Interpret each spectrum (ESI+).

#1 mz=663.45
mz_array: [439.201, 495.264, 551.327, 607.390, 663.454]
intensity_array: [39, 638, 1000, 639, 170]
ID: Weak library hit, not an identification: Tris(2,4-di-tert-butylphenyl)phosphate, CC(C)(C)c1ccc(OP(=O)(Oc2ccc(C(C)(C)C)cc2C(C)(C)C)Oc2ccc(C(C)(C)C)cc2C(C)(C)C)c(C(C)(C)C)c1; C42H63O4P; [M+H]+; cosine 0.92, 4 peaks. Formula: undetermined. Observed at 65.1 min.

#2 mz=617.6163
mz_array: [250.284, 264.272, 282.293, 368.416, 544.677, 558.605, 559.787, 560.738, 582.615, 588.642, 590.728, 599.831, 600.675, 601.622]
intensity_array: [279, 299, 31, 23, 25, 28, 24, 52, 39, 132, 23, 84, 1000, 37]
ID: Reads as inorganic or metal-containing ion. Observed at 65.9 min.

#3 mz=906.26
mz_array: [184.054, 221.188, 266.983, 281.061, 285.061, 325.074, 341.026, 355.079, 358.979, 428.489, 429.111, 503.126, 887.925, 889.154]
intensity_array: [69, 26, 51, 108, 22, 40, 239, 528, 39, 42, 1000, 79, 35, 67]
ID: Reads as siloxane background ion. A better scan would help confirm this. Observed at 67.3 min.

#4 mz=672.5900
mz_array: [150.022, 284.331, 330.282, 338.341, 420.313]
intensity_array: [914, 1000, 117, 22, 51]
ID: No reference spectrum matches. Formula: undetermined. Observed at 67.9 min.

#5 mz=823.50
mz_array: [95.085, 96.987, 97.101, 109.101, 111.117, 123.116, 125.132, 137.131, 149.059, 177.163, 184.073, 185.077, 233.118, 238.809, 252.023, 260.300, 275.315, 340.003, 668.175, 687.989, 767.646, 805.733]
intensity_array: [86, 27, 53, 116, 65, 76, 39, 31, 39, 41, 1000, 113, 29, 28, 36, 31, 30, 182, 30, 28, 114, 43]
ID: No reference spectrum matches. Formula: undetermined. By mass alone: 123.116 C9H15+, 111.117 C8H15+, 109.101 C8H13+, 97.101 C7H13+, 95.085 C7H11+. Observed at 69.0 min.

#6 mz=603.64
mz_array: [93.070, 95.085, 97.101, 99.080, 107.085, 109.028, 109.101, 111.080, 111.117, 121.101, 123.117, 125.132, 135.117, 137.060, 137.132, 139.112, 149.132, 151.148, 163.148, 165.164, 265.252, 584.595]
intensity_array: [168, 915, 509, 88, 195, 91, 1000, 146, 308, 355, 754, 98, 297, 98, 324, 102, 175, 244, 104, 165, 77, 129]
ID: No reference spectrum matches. Formula: undetermined. By mass alone: 165.164 C12H21+, 163.148 C12H19+, 151.148 C11H19+, 149.132 C11H17+, 139.112 C9H15O+, 137.132 C10H17+, 135.117 C10H15+, 125.132 C9H17+, 123.117 C9H15+, 121.101 C9H13+, 111.117 C8H15+, 109.101 C8H13+, 109.028 C6H5O2+, 107.085 C8H11+, 97.101 C7H13+, 95.085 C7H11+, 93.070 C7H9+. Observed at 69.4 min.

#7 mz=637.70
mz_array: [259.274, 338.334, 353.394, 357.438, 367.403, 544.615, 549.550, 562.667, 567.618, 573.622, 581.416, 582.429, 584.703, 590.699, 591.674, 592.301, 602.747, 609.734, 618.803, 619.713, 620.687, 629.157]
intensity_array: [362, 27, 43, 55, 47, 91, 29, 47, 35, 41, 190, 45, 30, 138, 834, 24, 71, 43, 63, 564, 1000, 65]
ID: Reads as inorganic or metal-containing ion. Observed at 69.7 min.

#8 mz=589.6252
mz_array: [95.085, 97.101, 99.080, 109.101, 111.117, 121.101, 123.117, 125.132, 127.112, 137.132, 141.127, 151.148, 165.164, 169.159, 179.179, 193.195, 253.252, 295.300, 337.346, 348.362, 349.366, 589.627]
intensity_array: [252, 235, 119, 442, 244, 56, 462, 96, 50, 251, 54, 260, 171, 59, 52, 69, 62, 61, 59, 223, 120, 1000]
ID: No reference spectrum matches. Formula: undetermined. By mass alone: 169.159 C11H21O+, 165.164 C12H21+, 151.148 C11H19+, 141.127 C9H17O+, 137.132 C10H17+, 127.112 C8H15O+, 125.132 C9H17+, 123.117 C9H15+, 121.101 C9H13+, 111.117 C8H15+, 109.101 C8H13+, 97.101 C7H13+, 95.085 C7H11+. Observed at 69.7 min.

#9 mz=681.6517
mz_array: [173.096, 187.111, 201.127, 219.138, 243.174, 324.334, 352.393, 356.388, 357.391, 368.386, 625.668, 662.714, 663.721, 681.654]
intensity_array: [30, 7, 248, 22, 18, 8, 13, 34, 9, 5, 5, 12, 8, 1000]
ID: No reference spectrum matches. Formula: undetermined. Observed at 70.2 min.

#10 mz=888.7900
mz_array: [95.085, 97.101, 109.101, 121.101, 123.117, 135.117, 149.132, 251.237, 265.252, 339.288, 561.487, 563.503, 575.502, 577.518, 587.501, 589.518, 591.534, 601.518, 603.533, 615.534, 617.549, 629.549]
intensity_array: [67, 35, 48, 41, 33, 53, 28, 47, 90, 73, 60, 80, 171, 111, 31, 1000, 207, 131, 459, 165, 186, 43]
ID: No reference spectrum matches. Formula: undetermined. By mass alone: 135.117 C10H15+, 95.085 C7H11+. Observed at 71.9 min.

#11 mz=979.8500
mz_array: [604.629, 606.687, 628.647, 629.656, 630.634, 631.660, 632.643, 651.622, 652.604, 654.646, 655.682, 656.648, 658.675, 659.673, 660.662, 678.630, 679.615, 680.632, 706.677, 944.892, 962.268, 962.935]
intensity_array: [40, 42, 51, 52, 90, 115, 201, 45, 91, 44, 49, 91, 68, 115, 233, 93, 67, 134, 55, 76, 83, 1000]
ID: Tentative composition C63H112NO6+. What was isolated is the M+1 isotope of that ion. Observed at 72.2 min.

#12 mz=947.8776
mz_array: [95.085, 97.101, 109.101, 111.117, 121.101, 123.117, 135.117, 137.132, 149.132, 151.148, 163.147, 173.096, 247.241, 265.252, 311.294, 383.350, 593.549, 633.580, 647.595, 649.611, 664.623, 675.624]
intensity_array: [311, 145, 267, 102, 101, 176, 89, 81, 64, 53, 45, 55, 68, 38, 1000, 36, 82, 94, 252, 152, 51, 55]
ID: Tentative composition C60H116NO6+. Observed at 73.7 min.

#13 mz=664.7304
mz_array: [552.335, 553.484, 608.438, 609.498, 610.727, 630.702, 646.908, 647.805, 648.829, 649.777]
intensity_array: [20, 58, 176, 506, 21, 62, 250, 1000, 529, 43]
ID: Reads as inorganic or metal-containing ion. Observed at 80.8 min.

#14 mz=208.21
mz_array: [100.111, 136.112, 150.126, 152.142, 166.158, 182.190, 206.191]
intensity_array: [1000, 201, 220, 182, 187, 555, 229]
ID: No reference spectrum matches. Formula: undetermined. Observed at 82.0 min.

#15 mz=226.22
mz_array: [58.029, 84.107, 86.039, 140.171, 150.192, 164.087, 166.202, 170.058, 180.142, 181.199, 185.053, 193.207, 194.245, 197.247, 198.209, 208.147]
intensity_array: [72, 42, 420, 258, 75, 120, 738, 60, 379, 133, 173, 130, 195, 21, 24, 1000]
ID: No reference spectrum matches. Formula: undetermined. Observed at 85.5 min.

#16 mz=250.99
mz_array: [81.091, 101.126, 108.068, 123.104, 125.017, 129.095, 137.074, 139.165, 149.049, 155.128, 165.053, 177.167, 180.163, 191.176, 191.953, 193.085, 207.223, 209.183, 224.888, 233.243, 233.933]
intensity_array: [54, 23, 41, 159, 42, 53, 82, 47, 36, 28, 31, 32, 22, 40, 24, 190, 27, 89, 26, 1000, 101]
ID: Reads as inorganic or metal-containing ion. A better scan would help confirm this. Observed at 87.7 min.

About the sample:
Sample origin: Homo sapiens
Mass spectrometer: LTQ Orbitrap Velos
Method: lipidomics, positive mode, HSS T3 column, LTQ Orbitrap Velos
Time: 24 h
Material: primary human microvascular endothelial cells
Treatment: mock infection
Extract: MPLEx chloroform phase (lipids)
Dataset: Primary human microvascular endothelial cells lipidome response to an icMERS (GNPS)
Keywords: omics, lipidomics, MERS-CoV
MassIVE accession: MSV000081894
